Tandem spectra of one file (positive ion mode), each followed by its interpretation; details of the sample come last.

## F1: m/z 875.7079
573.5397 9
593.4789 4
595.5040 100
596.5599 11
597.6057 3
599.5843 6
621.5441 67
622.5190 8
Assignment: Tentative composition C55H96NaO6+. It comes off at 1606 s.
Annotated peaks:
- 573.5397 = C42H69+
- 593.4789 = C36H65O6+
- 595.5040 = C38H68NaO3+

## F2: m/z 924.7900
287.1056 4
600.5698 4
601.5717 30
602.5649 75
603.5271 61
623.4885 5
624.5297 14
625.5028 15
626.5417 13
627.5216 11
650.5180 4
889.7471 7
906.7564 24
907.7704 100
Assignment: The ion is C59H104NO6+. What was isolated is the M+2 isotope of that ion. It comes off at 1629 s.

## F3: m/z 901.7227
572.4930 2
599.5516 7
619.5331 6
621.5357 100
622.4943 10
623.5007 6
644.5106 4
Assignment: Tentative composition C57H98NaO6+. It comes off at 1611 s.

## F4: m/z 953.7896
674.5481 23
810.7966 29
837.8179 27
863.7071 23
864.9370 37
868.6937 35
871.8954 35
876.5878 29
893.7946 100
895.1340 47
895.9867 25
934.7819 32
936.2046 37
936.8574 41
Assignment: Tentative composition C59H105N2O7+. Another ion of the same compound would help confirm this. It comes off at 1579 s.

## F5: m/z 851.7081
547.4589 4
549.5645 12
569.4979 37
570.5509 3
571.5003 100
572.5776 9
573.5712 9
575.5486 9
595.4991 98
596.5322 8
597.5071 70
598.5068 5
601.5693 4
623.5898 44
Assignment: Tentative composition C53H96NaO6+. A better scan would help confirm this. It comes off at 1633 s.

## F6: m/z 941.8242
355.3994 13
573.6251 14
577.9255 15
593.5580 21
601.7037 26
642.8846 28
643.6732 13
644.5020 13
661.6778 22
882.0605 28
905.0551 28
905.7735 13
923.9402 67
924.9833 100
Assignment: Tentative composition C59H109N2O6+. Another ion of the same compound would help confirm this. It comes off at 1664 s.

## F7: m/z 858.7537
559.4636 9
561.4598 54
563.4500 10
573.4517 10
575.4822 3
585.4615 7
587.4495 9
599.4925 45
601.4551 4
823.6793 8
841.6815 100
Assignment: Tentative composition C54H100NO6+. Some main peaks are unassigned, so the spectrum may be mixed. It comes off at 1623 s.

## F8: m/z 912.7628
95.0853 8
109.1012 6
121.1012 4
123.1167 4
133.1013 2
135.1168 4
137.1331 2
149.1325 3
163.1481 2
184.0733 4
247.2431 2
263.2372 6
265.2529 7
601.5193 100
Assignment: Tentative composition C57H102NO7+. It comes off at 1580 s.
Annotated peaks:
- 95.0853 = C7H11+
- 109.1012 = C8H13+
- 121.1012 = C9H13+
- 123.1167 = C9H15+
- 135.1168 = C10H15+
- 263.2372 = C18H31O+
- 265.2529 = C18H33O+
- 601.5193 = C39H69O4+

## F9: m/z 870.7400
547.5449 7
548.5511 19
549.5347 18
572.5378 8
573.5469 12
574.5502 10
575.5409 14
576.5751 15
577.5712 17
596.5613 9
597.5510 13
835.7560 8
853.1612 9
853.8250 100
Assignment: Tentative composition C55H98NO6+. What was isolated is the M+2 isotope of that ion. It comes off at 1595 s.

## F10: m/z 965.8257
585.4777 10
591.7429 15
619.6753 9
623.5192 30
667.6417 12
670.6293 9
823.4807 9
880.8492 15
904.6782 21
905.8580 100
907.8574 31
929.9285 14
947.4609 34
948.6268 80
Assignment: Tentative composition C61H109N2O6+. Another ion of the same compound would help confirm this. Some main peaks are unassigned, so the spectrum may be mixed. It comes off at 1652 s.

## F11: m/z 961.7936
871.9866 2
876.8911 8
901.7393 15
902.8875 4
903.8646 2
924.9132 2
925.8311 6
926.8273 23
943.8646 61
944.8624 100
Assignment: Tentative composition C61H105N2O6+. Another ion of the same compound would help confirm this. Some main peaks are unassigned, so the spectrum may be mixed. It comes off at 1602 s.

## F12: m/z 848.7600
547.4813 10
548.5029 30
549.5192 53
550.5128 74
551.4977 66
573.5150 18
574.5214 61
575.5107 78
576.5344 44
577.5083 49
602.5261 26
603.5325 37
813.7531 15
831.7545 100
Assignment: Tentative composition C53H100NO6+. What was isolated is the M+2 isotope of that ion. It comes off at 1631 s.

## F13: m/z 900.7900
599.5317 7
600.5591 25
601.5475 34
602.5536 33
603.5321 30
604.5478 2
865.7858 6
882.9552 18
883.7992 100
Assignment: Tentative composition C57H104NO6+. What was isolated is the M+2 isotope of that ion. It comes off at 1635 s.

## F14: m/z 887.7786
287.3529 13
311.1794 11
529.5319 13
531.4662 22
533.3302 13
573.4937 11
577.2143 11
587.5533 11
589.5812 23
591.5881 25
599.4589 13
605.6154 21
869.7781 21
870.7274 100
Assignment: Tentative composition C55H103N2O6+. Another ion of the same compound would help confirm this. It comes off at 1633 s.

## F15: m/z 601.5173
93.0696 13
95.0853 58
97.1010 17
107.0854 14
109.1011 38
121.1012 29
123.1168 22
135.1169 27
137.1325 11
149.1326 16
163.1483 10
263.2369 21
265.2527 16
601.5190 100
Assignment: Tentative composition C39H69O4+. Estimated probability 0.85. It comes off at 1664 s.
Annotated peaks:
- 93.0696 = C7H9+
- 95.0853 = C7H11+
- 97.1010 = C7H13+
- 107.0854 = C8H11+
- 109.1011 = C8H13+
- 121.1012 = C9H13+
- 123.1168 = C9H15+
- 135.1169 = C10H15+
- 137.1325 = C10H17+
- 149.1326 = C11H17+
- 163.1483 = C12H19+
- 263.2369 = C18H31O+
- 265.2527 = C18H33O+
- 601.5190 = precursor

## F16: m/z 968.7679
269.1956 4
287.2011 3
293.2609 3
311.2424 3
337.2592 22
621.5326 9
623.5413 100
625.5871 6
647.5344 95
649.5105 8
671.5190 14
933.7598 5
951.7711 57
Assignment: Tentative composition C63H102NO6+. It comes off at 1580 s.

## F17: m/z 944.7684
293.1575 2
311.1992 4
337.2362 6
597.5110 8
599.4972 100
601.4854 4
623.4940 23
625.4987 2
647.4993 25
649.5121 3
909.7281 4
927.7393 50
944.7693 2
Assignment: Tentative composition C61H102NO6+. A better scan would help confirm this. Some main peaks are unassigned, so the spectrum may be mixed. It comes off at 1589 s.

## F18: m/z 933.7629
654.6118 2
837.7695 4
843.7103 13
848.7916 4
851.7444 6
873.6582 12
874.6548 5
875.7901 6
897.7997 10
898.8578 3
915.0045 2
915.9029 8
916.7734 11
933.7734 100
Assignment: Tentative composition C59H101N2O6+. Another ion of the same compound would help confirm this. It comes off at 1567 s.

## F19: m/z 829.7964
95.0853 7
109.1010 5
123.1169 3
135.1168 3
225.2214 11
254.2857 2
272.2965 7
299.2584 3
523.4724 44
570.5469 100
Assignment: Low-mass fragments fit 109.1010 C8H13+, 95.0853 C7H11+. It comes off at 1656 s.

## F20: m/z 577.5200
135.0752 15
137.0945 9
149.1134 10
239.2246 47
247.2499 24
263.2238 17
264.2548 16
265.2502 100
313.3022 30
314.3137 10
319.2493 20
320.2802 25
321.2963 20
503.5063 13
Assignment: Tentative composition C37H69O4+. A better scan would help confirm this. It comes off at 1666 s.

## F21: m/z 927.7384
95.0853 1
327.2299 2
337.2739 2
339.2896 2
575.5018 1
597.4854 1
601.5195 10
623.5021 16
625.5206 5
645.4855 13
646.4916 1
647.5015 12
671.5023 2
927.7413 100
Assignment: Tentative composition C59H100NaO6+. It comes off at 1629 s.
Annotated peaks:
- 95.0853 = C7H11+
- 327.2299 = C20H32NaO2+
- 337.2739 = C21H37O3+
- 339.2896 = C21H39O3+
- 601.5195 = C39H69O4+
- 625.5206 = C41H69O4+
- 671.5023 = C43H68NaO4+
- 927.7413 = precursor

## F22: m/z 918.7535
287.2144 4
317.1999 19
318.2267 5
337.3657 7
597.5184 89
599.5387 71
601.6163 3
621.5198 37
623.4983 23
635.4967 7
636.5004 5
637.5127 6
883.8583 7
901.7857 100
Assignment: Tentative composition C59H100NO6+. It comes off at 1577 s.

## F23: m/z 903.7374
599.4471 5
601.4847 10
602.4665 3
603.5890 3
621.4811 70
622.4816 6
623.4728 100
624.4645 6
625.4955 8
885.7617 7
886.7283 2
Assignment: The ion is C57H100NaO6+. A better scan would help confirm this. It comes off at 1639 s.

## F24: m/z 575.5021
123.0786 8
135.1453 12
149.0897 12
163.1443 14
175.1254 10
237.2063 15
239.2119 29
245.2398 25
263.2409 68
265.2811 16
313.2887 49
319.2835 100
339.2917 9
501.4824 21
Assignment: Tentative composition C37H67O4+. It comes off at 1662 s.

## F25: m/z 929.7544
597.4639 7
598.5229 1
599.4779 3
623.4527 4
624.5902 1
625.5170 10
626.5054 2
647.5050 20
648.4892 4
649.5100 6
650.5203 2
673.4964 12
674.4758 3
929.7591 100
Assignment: Tentative composition C59H102NaO6+. It comes off at 1652 s.
Annotated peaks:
- 597.4639 = C40H62NaO2+
- 599.4779 = C40H64NaO2+
- 626.5054 = C42H67NaO2+•
- 647.5050 = C43H67O4+
- 929.7591 = precursor

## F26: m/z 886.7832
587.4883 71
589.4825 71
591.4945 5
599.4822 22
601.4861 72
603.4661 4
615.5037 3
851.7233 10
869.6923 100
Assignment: The ion is C56H104NO6+. A better scan would help confirm this. It comes off at 1648 s.

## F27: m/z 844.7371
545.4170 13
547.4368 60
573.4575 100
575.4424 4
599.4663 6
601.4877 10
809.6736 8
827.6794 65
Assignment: The ion is C53H98NO6+. A better scan would help confirm this. Some main peaks are unassigned, so the spectrum may be mixed. It comes off at 1601 s.

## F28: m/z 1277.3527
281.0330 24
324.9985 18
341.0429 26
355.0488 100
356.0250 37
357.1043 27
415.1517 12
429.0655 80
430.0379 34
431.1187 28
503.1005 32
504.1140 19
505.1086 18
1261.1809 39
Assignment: Reads as siloxane background ion. A better scan would help confirm this. Estimated probability 0.93. It comes off at 1572 s.

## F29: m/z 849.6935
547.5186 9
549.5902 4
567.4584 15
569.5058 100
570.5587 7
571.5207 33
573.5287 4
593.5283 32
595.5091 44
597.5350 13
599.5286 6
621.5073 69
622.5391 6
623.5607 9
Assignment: Tentative composition C53H94NaO6+. It comes off at 1609 s.
Annotated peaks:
- 567.4584 = C32H64NaO6+
- 595.5091 = C40H67O3+

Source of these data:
Sample origin: Homo sapiens
Acquired on: LTQ Velos ETD
Method: LC-MS/MS lipidomics positive mode
Material: blood plasma
Clinical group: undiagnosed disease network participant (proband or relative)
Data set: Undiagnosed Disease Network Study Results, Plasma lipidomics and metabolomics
